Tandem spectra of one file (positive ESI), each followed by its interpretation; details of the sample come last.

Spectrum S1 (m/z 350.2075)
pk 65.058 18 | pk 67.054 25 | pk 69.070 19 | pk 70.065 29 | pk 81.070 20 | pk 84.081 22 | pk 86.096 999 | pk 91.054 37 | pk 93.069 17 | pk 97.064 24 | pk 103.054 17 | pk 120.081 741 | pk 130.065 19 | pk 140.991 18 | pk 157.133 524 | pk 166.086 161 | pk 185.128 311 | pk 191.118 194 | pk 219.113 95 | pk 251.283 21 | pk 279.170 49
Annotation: [M+H]+ of C18H27N3O4; probably Ile-Ala-Phe, CCC(C)C(N)C(=O)NC(C)C(=O)NC(Cc1ccccc1)C(=O)O or a near isomer. Likely class: Polypeptides. Retention time: 258 s.
Structure candidates for C18H27N3O4 [M+H]+, most likely first: Ile-Ala-Phe, CCC(C)C(N)C(=O)NC(C)C(=O)NC(Cc1ccccc1)C(=O)O: 71% | Leu-Ala-Phe, CC(C)CC(N)C(=O)NC(C)C(=O)NC(Cc1ccccc1)C(=O)O: 6% | not listed: 23%
Fragment ions: m/z 279.170 C15H23N2O3+ (loss of C3H5NO) | m/z 219.113 C12H15N2O2+ (loss of C6H13NO2) | m/z 191.118 C11H15N2O+ (loss of C7H13NO3) | m/z 185.128 C9H17N2O2+ (loss of C9H11NO2) | m/z 166.086 C9H12NO2+ (loss of C9H16N2O2) | m/z 157.133 C8H17N2O+ (loss of C10H11NO3) | m/z 120.081 C8H10N+ | m/z 86.096 C5H12N+

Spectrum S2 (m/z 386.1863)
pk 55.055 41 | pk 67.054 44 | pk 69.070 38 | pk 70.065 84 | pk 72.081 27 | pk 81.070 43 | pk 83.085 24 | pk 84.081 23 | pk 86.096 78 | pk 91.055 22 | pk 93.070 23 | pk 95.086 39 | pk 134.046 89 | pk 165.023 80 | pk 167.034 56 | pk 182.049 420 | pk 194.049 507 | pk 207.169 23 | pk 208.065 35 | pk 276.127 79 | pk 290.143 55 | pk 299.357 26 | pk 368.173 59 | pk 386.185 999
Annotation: Tentative formulas, best first: C15H34NO6P2+ 0.12. Fragments with one fitting formula: 134.046 C5H4N5+, 95.086 C7H11+, 86.096 C5H12N+, 81.070 C6H9+, 72.081 C4H10N+, 70.065 C4H8N+, 69.070 C5H9+, 67.054 C5H7+, 55.055 C4H7+. Retention time: 259 s.

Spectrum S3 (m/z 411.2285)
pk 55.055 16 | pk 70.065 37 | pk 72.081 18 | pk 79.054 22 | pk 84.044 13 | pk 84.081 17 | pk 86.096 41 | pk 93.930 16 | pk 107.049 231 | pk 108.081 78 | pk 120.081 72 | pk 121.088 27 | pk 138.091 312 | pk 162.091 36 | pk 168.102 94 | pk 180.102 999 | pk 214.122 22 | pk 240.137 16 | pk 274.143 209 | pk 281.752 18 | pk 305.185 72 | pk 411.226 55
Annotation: Likely formula C24H30N2O4 ([M+H]+, ion C24H31N2O4+). Retention time: 259 s.
Fragment ions: m/z 411.226 C24H31N2O4+ (precursor) | m/z 305.185 C17H25N2O3+ (loss of C7H6O) | m/z 274.143 C16H20NO3+ (loss of C8H11NO) | m/z 180.102 C10H14NO2+ | m/z 168.102 C9H14NO2+ | m/z 138.091 C8H12NO+ | m/z 120.081 C8H10N+ | m/z 108.081 C7H10N+ | m/z 107.049 C7H7O+ | m/z 86.096 C5H12N+

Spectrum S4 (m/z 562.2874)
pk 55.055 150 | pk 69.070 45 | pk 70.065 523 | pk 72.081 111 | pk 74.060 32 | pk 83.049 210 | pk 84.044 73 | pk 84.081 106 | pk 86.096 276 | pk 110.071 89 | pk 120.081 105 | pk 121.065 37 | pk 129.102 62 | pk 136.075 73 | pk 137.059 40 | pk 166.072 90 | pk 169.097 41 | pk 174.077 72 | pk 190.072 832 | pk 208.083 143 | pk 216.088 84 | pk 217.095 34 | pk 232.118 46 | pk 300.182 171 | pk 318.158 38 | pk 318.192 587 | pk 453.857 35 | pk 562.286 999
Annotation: Best ion formula, uncertain: C27H40N5O8+. Retention time: 260 s.
Fragment ions: m/z 562.286 C27H40N5O8+ (precursor) | m/z 300.182 C16H22N5O+ | m/z 232.118 C10H18NO5+ | m/z 216.088 C10H10N5O+ | m/z 208.083 C8H10N5O2+ | m/z 190.072 C8H8N5O+ | m/z 174.077 C8H8N5+ | m/z 169.097 C8H13N2O2+ | m/z 166.072 C6H8N5O+ | m/z 137.059 C8H9O2+ | m/z 136.075 C8H10NO+ | m/z 129.102 C6H13N2O+ | m/z 121.065 C8H9O+ | m/z 120.081 C8H10N+ | m/z 110.071 C5H8N3+ | m/z 86.096 C5H12N+ | m/z 84.081 C5H10N+ | m/z 84.044 C4H6NO+ | m/z 83.049 C5H7O+ | m/z 72.081 C4H10N+ | m/z 70.065 C4H8N+ | m/z 69.070 C5H9+ | m/z 55.055 C4H7+

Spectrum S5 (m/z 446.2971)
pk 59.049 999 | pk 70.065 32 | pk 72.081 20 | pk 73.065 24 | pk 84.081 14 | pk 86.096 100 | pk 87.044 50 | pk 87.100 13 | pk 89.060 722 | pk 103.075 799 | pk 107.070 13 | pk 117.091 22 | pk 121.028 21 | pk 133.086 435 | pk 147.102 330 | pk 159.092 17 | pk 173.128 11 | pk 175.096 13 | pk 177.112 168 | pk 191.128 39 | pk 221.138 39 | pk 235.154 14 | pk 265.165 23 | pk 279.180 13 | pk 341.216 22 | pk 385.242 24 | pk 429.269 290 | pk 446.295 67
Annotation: [M+NH4]+ of C19H40O10, probably nonaethylene glycol monomethyl ether, COCCOCCOCCOCCOCCOCCOCCOCCOCCO. Retention time: 260 s.
Structure candidates for C19H40O10 [M+NH4]+, most likely first: nonaethylene glycol monomethyl ether, COCCOCCOCCOCCOCCOCCOCCOCCOCCO: 74% | not listed: 26%
Fragment ions: m/z 446.295 C19H44NO10+ (precursor) | m/z 429.269 C19H41O10+ (loss of NH3) | m/z 177.112 C8H17O4+ | m/z 147.102 C7H15O3+ (piece *CCOCCOCCOC) | m/z 133.086 C6H13O3+ | m/z 103.075 C5H11O2+ (piece *CCOCCOC) | m/z 89.060 C4H9O2+ | m/z 87.044 C4H7O2+ | m/z 59.049 C3H7O+

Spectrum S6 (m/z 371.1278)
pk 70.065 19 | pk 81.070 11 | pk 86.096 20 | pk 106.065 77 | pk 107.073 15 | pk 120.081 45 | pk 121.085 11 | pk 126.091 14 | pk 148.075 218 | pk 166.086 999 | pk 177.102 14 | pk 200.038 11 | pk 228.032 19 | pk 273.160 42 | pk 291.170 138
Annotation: Best ion formula, uncertain: C16H23N2O6S+. Another ion of the same compound would help confirm this. Retention time: 261 s.
Fragment ions: m/z 291.170 C16H23N2O3+ (loss of SO3) | m/z 273.160 C16H21N2O2+ (loss of H2O4S) | m/z 166.086 C9H12NO2+ | m/z 148.075 C9H10NO+ | m/z 120.081 C8H10N+ | m/z 106.065 C7H8N+

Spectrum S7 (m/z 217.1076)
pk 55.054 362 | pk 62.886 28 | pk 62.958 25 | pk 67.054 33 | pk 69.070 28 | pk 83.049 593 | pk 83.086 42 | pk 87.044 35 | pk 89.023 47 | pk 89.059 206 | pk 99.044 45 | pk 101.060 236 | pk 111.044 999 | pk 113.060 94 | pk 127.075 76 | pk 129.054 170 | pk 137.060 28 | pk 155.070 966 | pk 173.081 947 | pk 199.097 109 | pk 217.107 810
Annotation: Likely formula C10H16O5 ([M+H]+, ion C10H17O5+). Retention time: 262 s.
Structure candidates, most likely first: Lactone G (AA-DEG), O=C1CCCCC(=O)OCCOCCO1 as [M+H]+: 30% | bis(2-hydroxyethyl) hexanedioate, O=C(CCCCC(=O)OCCO)OCCO as [M+H-H2O]+: 14% | not listed: 56%
Fragment ions: m/z 217.107 C10H17O5+ (precursor) | m/z 199.097 C10H15O4+ (loss of H2O) | m/z 173.081 C8H13O4+ (loss of C2H4O) | m/z 155.070 C8H11O3+ (loss of C2H6O2) | m/z 129.054 C6H9O3+ (loss of C4H8O2) | m/z 127.075 C7H11O2+ (loss of C3H6O3) | m/z 113.060 C6H9O2+ (loss of C4H8O3) | m/z 111.044 C6H7O2+ (loss of C4H10O3) | m/z 101.060 C5H9O2+ (loss of C5H8O3) | m/z 99.044 C5H7O2+ (loss of C5H10O3) | m/z 89.059 C4H9O2+ (loss of C6H8O3) | m/z 89.023 C3H5O3+ (loss of C7H12O2) | m/z 83.086 C6H11+ (loss of C4H6O5) | m/z 83.049 C5H7O+ (loss of C5H10O4) | m/z 55.054 C4H7+ (loss of C6H10O5)

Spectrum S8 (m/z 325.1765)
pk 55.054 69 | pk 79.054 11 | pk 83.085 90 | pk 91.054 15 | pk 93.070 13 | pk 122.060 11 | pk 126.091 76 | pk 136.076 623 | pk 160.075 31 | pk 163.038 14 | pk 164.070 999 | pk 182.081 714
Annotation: Tentative formulas, best first: C16H25N2O5+ 0.46. Fragments with one fitting formula: 136.076 C8H10NO+, 126.091 C7H12NO+, 83.085 C6H11+, 55.054 C4H7+. Retention time: 262 s.

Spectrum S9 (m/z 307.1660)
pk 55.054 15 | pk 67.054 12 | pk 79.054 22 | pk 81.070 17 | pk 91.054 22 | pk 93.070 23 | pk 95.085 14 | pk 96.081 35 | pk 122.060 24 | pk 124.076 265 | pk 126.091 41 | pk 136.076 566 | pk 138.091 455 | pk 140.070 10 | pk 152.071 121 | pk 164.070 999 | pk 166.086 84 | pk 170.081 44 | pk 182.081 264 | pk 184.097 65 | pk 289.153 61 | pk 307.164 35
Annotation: Best ion formula, uncertain: C16H23N2O4+. Retention time: 263 s.
Fragment ions: m/z 307.164 C16H23N2O4+ (precursor) | m/z 289.153 C16H21N2O3+ (loss of H2O) | m/z 184.097 C9H14NO3+ (loss of C7H9NO) | m/z 182.081 C9H12NO3+ (loss of C7H11NO) | m/z 170.081 C8H12NO3+ (loss of C8H11NO) | m/z 166.086 C9H12NO2+ (loss of C7H11NO2) | m/z 164.070 C9H10NO2+ (loss of C7H13NO2) | m/z 152.071 C8H10NO2+ (loss of C8H13NO2) | m/z 138.091 C8H12NO+ (loss of C8H11NO3) | m/z 136.076 C8H10NO+ (loss of C8H13NO3) | m/z 126.091 C7H12NO+ (loss of C9H11NO3) | m/z 124.076 C7H10NO+ (loss of C9H13NO3)

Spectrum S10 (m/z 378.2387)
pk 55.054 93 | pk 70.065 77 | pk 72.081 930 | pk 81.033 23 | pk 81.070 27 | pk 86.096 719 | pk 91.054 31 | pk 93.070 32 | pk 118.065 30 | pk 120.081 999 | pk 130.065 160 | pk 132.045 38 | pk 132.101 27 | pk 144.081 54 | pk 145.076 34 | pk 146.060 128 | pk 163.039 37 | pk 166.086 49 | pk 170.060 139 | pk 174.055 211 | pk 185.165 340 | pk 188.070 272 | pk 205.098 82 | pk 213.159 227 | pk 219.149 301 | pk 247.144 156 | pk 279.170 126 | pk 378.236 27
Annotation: Tentatively Val-Phe-Ile, CCC(C)C(NC(=O)C(Cc1ccccc1)NC(=O)C(N)C(C)C)C(=O)O or a related isomer (C20H31N3O4, [M+H]+). Retention time: 264 s.
Fragment ions: m/z 378.236 C20H32N3O4+ (precursor) | m/z 279.170 C15H23N2O3+ (loss of C5H9NO) | m/z 247.144 C14H19N2O2+ (loss of C6H13NO2) | m/z 219.149 C13H19N2O+ (loss of C7H13NO3) | m/z 213.159 C11H21N2O2+ (loss of C9H11NO2) | m/z 205.098 C11H13N2O2+ (loss of C9H19NO2) | m/z 188.070 C11H10NO2+ (loss of C9H22N2O2) | m/z 185.165 C10H21N2O+ (loss of C10H11NO3) | m/z 174.055 C10H8NO2+ | m/z 170.060 C11H8NO+ | m/z 166.086 C9H12NO2+ | m/z 146.060 C9H8NO+ | m/z 144.081 C10H10N+ | m/z 130.065 C9H8N+ | m/z 120.081 C8H10N+ | m/z 86.096 C5H12N+ | m/z 72.081 C4H10N+ | m/z 70.065 C4H8N+ | m/z 55.054 C4H7+

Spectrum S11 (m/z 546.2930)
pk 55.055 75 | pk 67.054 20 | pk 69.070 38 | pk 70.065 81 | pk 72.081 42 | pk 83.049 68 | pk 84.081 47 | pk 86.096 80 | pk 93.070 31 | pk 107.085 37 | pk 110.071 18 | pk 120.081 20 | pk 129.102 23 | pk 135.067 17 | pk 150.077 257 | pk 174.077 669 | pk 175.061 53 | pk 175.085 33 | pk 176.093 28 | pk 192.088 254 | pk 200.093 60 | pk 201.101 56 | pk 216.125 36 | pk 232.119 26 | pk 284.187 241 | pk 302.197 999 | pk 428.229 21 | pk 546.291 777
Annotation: Best ion formula, uncertain: C27H40N5O7+. The call may need more than this one scan. Retention time: 265 s.
Structure candidates for C27H39N5O7 [M+H]+, most likely first: CC(C)C(NC(=O)C1CCCN1C(=O)C(CO)NC(=O)C1CCCN1C(=O)C(N)Cc1ccccc1)C(=O)O (in silico): 14% | not listed: 86%
Fragment ions: m/z 546.291 C27H40N5O7+ (precursor) | m/z 284.187 C16H22N5+ | m/z 200.093 C10H10N5+ | m/z 192.088 C8H10N5O+ | m/z 174.077 C8H8N5+ | m/z 150.077 C6H8N5+ | m/z 86.096 C5H12N+ | m/z 84.081 C5H10N+ | m/z 83.049 C5H7O+ | m/z 72.081 C4H10N+ | m/z 70.065 C4H8N+ | m/z 55.055 C4H7+

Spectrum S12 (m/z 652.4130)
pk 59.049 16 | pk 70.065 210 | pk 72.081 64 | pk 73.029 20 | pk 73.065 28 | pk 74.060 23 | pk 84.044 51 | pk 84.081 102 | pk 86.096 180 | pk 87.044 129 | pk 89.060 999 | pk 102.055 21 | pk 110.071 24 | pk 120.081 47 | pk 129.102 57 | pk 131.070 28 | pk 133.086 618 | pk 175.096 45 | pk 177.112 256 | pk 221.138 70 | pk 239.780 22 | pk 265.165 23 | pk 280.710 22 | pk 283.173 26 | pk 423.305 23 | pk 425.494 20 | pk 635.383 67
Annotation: Best ion formula, uncertain: C28H62NO15+. Retention time: 267 s.
Fragment ions: m/z 635.383 C28H59O15+ (loss of NH3) | m/z 221.138 C10H21O5+ | m/z 177.112 C8H17O4+ | m/z 175.096 C8H15O4+ | m/z 133.086 C6H13O3+ | m/z 89.060 C4H9O2+ | m/z 87.044 C4H7O2+

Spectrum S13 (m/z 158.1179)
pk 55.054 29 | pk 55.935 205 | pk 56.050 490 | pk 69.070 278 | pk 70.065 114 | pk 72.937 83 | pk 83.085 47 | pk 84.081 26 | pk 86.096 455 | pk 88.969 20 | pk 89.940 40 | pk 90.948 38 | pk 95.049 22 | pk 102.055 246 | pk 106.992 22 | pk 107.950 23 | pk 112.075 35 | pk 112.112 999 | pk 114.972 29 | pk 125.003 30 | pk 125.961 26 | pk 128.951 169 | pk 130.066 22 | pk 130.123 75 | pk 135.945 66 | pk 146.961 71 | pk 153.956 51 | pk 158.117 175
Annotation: Likely formula C8H15NO2 ([M+H]+, ion C8H16NO2+). Retention time: 267 s.
Structure candidates for C8H15NO2 [M+H]+, most likely first: 2-methyl-4-(2-methylpropyl)-1,3-oxazolidin-5-one, CC(C)CC1NC(C)OC1=O: 8% | 2-(ethenylamino)-4-methylpentanoic acid, C=CNC(CC(C)C)C(=O)O: 5% | not listed: 87%
Fragment ions: m/z 158.117 C8H16NO2+ (precursor) | m/z 130.123 C7H16NO+ (loss of CO) | m/z 112.112 C7H14N+ (loss of CH2O2) | m/z 102.055 C4H8NO2+ (loss of C4H8) | m/z 86.096 C5H12N+ (loss of C3H4O2) | m/z 83.085 C6H11+ (loss of C2H5NO2) | m/z 70.065 C4H8N+ (loss of C4H8O2) | m/z 69.070 C5H9+ (loss of C3H7NO2) | m/z 56.050 C3H6N+ (loss of C5H10O2)

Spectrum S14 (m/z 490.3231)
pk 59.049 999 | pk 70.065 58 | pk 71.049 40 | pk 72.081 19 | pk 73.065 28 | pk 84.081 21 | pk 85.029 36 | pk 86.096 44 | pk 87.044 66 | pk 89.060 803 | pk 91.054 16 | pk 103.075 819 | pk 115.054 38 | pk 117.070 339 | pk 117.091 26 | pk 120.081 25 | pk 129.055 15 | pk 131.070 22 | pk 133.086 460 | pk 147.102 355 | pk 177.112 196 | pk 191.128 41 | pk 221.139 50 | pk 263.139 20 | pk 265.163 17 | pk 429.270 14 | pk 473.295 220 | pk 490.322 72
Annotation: [M+NH4]+ of C21H44O11, probably COCCOCCOCCOCCOCCOCCOCCOCCOCCOCCO. Likely class: Organooxygen compounds. Retention time: 267 s.
Structure candidates for C21H44O11 [M+NH4]+, most likely first: COCCOCCOCCOCCOCCOCCOCCOCCOCCOCCO: 72% | not listed: 28%
Fragment ions: m/z 490.322 C21H48NO11+ (precursor) | m/z 473.295 C21H45O11+ (loss of NH3) | m/z 221.139 C10H21O5+ | m/z 191.128 C9H19O4+ (piece *CCOCCOCCOCCOC) | m/z 177.112 C8H17O4+ | m/z 147.102 C7H15O3+ (piece *CCOCCOCCOC) | m/z 133.086 C6H13O3+ | m/z 117.070 C9H9+ | m/z 103.075 C5H11O2+ (piece *CCOCCOC) | m/z 89.060 C4H9O2+ | m/z 87.044 C4H7O2+ | m/z 71.049 C4H7O+ | m/z 59.049 C3H7O+

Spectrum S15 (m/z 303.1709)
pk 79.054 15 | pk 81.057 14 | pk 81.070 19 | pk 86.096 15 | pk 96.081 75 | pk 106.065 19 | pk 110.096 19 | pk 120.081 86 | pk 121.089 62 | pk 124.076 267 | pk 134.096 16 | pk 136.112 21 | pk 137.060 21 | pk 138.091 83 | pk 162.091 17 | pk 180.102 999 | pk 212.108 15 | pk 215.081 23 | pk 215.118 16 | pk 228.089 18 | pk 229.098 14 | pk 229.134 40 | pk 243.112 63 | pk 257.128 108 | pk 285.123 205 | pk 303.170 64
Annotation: Best ion formula, uncertain: C17H23N2O3+. Retention time: 267 s.
Fragment ions: m/z 303.170 C17H23N2O3+ (precursor) | m/z 257.128 C15H17N2O2+ (loss of C2H6O) | m/z 243.112 C14H15N2O2+ (loss of C3H8O) | m/z 180.102 C10H14NO2+ (loss of C7H9NO) | m/z 138.091 C8H12NO+ (loss of C9H11NO2) | m/z 124.076 C7H10NO+ (loss of C10H13NO2) | m/z 120.081 C8H10N+ (loss of C9H13NO3) | m/z 96.081 C6H10N+

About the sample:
Species: Mus musculus
Mass spectrometer: Q Exactive
Project: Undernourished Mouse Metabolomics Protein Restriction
